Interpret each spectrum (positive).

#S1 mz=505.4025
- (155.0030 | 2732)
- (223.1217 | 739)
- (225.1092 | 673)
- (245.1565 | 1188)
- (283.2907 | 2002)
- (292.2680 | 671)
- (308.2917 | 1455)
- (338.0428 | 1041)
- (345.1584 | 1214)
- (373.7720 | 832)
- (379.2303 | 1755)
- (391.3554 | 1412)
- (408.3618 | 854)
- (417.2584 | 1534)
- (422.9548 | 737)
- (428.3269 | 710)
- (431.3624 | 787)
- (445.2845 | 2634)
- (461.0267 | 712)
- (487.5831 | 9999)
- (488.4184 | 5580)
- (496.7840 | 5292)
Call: Best ion formula, uncertain: C30H53N2O4+. A better scan would help confirm this. Much of the strong signal is not assigned to this ion. RT = 984 s

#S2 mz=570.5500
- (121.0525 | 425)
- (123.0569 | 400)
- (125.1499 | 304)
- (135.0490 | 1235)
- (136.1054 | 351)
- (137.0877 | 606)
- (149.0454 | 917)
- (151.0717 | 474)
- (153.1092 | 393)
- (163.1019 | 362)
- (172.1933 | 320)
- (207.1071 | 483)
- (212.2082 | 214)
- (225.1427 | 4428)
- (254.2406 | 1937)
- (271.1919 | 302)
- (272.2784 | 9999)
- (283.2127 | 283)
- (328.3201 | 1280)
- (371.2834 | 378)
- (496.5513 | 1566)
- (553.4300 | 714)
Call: Best ion formula, uncertain: C35H72NO4+. A better scan would help confirm this. Much of the strong signal is not assigned to this ion. RT = 988 s

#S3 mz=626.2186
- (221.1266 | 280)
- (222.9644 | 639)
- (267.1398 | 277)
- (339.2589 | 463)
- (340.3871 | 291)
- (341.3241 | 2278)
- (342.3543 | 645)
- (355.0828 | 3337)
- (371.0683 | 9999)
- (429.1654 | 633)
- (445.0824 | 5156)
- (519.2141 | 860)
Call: Likely siloxane background ion. A better scan would help confirm this. Estimated probability 0.93. RT = 989 s

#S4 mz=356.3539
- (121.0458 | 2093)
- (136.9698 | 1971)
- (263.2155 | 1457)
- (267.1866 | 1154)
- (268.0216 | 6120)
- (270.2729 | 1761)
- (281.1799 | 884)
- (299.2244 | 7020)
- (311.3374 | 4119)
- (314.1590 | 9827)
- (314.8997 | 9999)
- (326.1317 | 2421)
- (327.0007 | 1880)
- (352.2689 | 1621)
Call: Best ion formula, uncertain: C22H46NO2+. Much of the strong signal is not assigned to this ion. RT = 991 s

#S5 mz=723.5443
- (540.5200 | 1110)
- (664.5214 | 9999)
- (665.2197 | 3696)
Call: [M+Na]+ of SM 34:2;O2, C39H77N2O6P. A better scan would help confirm this. Estimated probability 0.92. RT = 992 s

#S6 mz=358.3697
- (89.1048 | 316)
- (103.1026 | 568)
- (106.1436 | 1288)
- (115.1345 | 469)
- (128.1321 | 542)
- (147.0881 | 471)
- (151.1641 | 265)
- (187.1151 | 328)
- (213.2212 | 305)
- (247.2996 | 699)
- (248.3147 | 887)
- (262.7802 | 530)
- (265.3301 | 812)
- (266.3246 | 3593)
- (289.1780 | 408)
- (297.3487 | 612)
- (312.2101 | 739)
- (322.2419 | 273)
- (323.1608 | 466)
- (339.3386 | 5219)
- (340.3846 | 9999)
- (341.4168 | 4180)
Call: Best ion formula, uncertain: C22H48NO2+. Much of the strong signal is not assigned to this ion. RT = 993 s

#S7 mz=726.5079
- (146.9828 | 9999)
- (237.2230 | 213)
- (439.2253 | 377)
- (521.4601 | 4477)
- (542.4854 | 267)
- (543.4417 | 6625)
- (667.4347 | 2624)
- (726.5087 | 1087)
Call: Likely formula C38H74NO8P ([M+Na]+, ion C38H74NNaO8P+). Class: Glycerophospholipids. Estimated probability 0.87. RT = 994 s.
Assigned peaks: m/z 726.5087 precursor; m/z 667.4347 C35H65NaO8P+ (loss of C3H9N); m/z 543.4417 C33H60NaO4+; m/z 521.4601 C33H61O4+; m/z 146.9828 C2H5NaO4P+

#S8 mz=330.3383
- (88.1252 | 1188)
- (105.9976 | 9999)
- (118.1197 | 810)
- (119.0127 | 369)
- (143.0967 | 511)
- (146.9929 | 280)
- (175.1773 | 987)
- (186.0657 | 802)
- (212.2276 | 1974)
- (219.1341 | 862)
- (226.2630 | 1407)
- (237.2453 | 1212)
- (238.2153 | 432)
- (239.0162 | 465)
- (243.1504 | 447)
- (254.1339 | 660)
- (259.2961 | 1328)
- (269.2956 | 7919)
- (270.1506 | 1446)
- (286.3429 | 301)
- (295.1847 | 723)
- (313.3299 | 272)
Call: Best ion formula, uncertain: C20H44NO2+. Much of the strong signal is not assigned to this ion. RT = 996 s

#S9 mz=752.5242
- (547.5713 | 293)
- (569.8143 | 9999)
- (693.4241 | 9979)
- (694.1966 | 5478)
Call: Best ion formula, uncertain: C40H76NNaO8P+. Much of the strong signal is not assigned to this ion. RT = 1005 s

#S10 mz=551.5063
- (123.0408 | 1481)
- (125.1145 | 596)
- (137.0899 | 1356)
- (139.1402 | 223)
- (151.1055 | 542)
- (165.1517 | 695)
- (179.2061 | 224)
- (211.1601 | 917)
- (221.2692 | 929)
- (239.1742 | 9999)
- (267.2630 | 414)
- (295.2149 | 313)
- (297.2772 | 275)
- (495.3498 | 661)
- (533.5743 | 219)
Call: Composition C35H67O4+; not identified further. A better scan would help confirm this. Much of the strong signal is not assigned to this ion. RT = 1006 s

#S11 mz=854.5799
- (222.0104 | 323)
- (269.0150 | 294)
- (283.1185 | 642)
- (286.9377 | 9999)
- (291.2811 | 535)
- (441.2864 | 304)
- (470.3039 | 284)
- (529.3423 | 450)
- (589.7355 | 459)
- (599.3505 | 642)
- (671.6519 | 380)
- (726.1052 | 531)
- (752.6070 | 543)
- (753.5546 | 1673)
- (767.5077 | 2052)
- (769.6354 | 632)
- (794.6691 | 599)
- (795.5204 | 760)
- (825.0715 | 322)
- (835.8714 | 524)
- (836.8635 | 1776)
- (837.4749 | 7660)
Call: Best ion formula, uncertain: C43H85NO13P+. A better scan would help confirm this. Much of the strong signal is not assigned to this ion. RT = 1007 s

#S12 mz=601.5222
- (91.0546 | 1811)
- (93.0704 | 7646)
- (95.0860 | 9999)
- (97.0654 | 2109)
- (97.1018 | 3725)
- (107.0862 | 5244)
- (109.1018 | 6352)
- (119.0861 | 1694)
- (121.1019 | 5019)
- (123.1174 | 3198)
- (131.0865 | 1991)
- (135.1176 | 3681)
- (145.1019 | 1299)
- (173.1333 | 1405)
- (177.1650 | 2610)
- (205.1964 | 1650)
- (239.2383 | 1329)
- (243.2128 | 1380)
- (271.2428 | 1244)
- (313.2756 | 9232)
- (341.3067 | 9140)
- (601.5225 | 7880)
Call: Best ion formula, uncertain: C39H69O4+. RT = 1007 s.
Assigned peaks: m/z 601.5225 precursor; m/z 341.3067 C21H41O3+; m/z 313.2756 C19H37O3+; m/z 271.2428 C20H31+; m/z 243.2128 C18H27+; m/z 239.2383 C16H31O+; m/z 205.1964 C15H25+; m/z 177.1650 C13H21+; m/z 173.1333 C13H17+; m/z 145.1019 C11H13+; m/z 135.1176 C10H15+; m/z 131.0865 C10H11+; m/z 123.1174 C9H15+; m/z 121.1019 C9H13+; m/z 119.0861 C9H11+; m/z 109.1018 C8H13+; m/z 107.0862 C8H11+; m/z 97.1018 C7H13+; m/z 97.0654 C6H9O+; m/z 95.0860 C7H11+; m/z 93.0704 C7H9+; m/z 91.0546 C7H7+

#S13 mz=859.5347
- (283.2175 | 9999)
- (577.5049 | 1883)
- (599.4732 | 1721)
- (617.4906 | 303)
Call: Likely formula C43H81O13P ([M+Na]+, ion C43H81NaO13P+). A better scan would help confirm this. Estimated probability 0.76. RT = 1010 s

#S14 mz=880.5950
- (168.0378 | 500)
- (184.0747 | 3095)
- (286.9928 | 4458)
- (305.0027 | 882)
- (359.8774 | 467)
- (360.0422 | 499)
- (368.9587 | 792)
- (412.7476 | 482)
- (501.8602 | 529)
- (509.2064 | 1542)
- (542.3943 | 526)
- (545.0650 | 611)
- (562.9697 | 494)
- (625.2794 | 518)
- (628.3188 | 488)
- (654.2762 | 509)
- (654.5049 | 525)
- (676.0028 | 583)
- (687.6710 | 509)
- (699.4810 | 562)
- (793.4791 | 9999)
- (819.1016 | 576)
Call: Best ion formula, uncertain: C45H87NO13P+. A better scan would help confirm this. RT = 1017 s

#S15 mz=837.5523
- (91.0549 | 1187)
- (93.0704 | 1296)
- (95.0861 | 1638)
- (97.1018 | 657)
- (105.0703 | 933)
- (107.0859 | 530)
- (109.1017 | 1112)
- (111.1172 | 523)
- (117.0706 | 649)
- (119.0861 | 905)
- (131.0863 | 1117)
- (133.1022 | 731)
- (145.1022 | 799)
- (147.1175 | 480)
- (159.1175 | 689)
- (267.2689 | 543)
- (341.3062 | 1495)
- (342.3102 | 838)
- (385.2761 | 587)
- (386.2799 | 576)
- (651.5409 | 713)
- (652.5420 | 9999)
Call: Composition C46H79NO10P+; not identified further. The selected precursor is its M+1 isotope peak. RT = 1020 s

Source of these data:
Species: Homo sapiens
Instrument: LTQ Orbitrap Velos
Study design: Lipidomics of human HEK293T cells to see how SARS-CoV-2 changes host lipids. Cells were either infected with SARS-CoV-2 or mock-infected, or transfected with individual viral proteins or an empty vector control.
Treatment: viral protein orf9b plasmid
Time: 48 h
Material: cells
Strain: HEK293T
Data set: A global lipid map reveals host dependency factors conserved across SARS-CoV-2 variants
